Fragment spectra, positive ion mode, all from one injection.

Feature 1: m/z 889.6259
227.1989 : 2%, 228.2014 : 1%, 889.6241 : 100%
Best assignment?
Best ion formula, uncertain: C46H90NaO14+. A better scan would help confirm this. Retention 582 s.

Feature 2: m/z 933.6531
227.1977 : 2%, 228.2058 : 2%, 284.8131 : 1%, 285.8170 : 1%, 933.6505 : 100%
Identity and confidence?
Best ion formula, uncertain: C48H94NaO15+. Another ion of the same compound would help confirm this. Retention 582 s.

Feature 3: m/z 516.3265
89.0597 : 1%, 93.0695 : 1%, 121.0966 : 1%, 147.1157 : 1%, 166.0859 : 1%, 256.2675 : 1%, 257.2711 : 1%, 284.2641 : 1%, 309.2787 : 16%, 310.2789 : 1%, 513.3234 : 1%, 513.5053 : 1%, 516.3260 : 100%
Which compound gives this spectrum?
Small ions: 121.0966 C4H13N2O2+, 93.0695 C7H9+, 89.0597 C4H9O2+. Retention 498 s.

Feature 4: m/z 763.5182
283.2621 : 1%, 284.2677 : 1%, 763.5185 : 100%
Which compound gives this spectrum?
Best ion formula, uncertain: C38H76NaO13+. Retention 497 s.

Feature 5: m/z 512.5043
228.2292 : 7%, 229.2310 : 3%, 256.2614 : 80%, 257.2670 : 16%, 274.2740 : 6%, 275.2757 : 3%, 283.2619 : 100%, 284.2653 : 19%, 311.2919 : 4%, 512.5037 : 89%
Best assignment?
The ion is C32H66NO3+. A better scan would help confirm this. Retention 553 s.

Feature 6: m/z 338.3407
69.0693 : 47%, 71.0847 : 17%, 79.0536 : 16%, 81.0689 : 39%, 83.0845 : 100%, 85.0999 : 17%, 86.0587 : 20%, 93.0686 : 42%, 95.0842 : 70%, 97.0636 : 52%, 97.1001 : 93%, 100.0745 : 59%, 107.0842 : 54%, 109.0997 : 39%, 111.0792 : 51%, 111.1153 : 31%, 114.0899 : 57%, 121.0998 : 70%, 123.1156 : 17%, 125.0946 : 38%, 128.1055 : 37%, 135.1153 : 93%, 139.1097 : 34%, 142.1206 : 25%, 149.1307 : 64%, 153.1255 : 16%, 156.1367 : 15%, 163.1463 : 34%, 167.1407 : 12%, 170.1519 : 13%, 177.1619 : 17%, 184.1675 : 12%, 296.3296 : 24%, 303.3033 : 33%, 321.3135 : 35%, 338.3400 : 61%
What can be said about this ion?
Precursor loses NH3 to 321.3135, H2O + NH3 to 303.3033, C2H2O to 296.3296. Small ions: 79.0536 C6H7+, 69.0693 C5H9+. Retention 557 s.

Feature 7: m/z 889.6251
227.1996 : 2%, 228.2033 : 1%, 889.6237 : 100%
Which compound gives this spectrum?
Ion C46H90NaO14+, likely [M+Na]+ of C46H90O14; structure open. Confidence 0.71. Retention 583 s.
Chance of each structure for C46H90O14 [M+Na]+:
- 46% CCCCCCCCCCCC(=O)OCCOCCOCCOCCOCCOCCOCCOCCOCCOCCOCCOC(=O)CCCCCCCCCCC
- 54% not listed

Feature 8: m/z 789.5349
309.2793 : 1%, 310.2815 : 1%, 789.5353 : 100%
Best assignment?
The ion is C40H78NaO13+. Another ion of the same compound would help confirm this. Retention 504 s.

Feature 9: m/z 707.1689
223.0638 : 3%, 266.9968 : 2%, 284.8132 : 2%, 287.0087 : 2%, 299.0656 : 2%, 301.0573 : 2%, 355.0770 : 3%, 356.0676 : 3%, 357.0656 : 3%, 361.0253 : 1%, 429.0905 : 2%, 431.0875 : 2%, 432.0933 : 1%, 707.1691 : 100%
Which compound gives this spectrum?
Likely siloxane background ion. A better scan would help confirm this. Confidence 0.93. Retention 567 s.

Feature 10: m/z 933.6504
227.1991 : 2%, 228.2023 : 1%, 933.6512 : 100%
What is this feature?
Best ion formula, uncertain: C48H94NaO15+. Retention 580 s.

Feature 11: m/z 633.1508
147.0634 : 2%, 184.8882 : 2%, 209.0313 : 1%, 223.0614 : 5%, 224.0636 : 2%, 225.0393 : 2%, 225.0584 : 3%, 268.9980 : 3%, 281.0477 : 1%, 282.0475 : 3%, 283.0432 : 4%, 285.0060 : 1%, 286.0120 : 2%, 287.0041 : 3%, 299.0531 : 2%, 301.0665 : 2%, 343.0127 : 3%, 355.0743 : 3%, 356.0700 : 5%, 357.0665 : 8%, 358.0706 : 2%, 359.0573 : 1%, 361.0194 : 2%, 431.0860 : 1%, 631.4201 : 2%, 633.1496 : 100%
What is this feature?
Best ion formula, uncertain: C33H31Cl2N4O3S+. A better scan would help confirm this. Confidence 0.69. Retention 539 s.
Chance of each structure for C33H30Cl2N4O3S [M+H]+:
- 8% Cc1cc(C)c(C2C(C#N)=C(N)N(c3ccc(Cl)c([N+](=O)[O-])c3)C3=C2C(=O)CC(C)(C)C3)cc1CSc1ccc(Cl)cc1
- 4% Cc1cc(CSc2ccc(Cl)cc2)c(C)c(C2C(C#N)=C(N)N(c3cc([N+](=O)[O-])ccc3Cl)C3=C2C(=O)CC(C)(C)C3)c1
- 4% Cc1cc(C)c(C2C(C#N)=C(N)N(c3cc([N+](=O)[O-])ccc3Cl)C3=C2C(=O)CC(C)(C)C3)cc1CSc1ccc(Cl)cc1
- 3% Cc1cc(C)c(C2C(C#N)=C(N)N(c3ccc(Cl)cc3[N+](=O)[O-])C3=C2C(=O)CC(C)(C)C3)cc1CSc1ccc(Cl)cc1
- 3% Cc1cc(CSc2ccc(Cl)cc2)c(C)c(C2C(C#N)=C(N)N(c3ccc(Cl)c([N+](=O)[O-])c3)C3=C2C(=O)CC(C)(C)C3)c1
- 78% not listed

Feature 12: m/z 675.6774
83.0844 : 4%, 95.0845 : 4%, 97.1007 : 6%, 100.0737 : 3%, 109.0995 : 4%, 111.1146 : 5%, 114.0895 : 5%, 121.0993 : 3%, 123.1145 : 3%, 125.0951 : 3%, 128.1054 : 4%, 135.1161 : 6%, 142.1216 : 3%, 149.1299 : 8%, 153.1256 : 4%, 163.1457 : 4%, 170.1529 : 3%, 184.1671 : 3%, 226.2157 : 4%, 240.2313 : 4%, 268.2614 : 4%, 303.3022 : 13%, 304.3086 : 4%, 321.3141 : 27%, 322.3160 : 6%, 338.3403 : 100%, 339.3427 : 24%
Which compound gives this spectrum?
A weak lead: FA 22:1 amide, C22H43NO, [2M+H]+. Another ion of the same compound would help confirm this. Confidence 0.83. Retention 557 s.

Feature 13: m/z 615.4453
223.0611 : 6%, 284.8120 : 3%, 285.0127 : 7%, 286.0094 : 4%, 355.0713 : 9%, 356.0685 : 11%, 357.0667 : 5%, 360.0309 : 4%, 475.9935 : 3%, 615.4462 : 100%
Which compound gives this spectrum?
Likely siloxane background ion. Confidence 0.95. Retention 539 s.

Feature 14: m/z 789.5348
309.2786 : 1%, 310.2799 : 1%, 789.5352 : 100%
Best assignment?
The ion is C40H78NaO13+. Another ion of the same compound would help confirm this. Retention 505 s.

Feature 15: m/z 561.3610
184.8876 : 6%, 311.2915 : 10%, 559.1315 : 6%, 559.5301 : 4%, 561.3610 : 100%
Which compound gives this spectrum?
[M+H]+ of C25H48N6O8; a weak lead is deferoxamine, CC(=O)N(O)CCCCCNC(=O)CCC(=O)N(O)CCCCCNC(=O)CCC(=O)N(O)CCCCCN or something close to it. Retention 524 s.

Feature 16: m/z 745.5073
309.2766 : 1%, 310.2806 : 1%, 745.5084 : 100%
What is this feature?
The ion is C38H74NaO12+. Another ion of the same compound would help confirm this. Retention 505 s.

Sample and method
Source given for the study: Marine Sediment
Instrument: impact
Material: marine reef sediment
Extract: 50% methanol
Method: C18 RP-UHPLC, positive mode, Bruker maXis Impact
Data set: SEED Sediment Samples Dec 2018
